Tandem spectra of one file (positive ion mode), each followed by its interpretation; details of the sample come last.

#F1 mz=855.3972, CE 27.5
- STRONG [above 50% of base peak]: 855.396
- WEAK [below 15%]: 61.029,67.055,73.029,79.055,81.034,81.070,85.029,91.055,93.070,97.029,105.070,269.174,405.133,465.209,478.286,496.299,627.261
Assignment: By mass alone: 91.055 C7H7+, 81.070 C6H9+, 79.055 C6H7+. Formula: undetermined. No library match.

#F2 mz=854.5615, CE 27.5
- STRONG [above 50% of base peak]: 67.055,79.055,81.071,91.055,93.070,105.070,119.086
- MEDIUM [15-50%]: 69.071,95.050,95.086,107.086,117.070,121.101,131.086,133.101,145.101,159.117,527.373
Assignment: By mass alone: 91.055 C7H7+, 81.071 C6H9+, 79.055 C6H7+. Formula: undetermined. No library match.

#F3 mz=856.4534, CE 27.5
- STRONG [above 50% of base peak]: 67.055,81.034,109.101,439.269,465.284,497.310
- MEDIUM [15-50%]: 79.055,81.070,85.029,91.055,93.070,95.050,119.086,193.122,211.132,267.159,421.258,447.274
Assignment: By mass alone: 109.101 C8H13+, 91.055 C7H7+, 81.034 C5H5O+. Formula: undetermined. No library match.

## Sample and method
Source given for the study: Stachyurus yunnanensis
Acquired on: Q Exactive
Study: Reference metabolome of Stachyurus yunnanensis, several tissues, redundant spectra removed
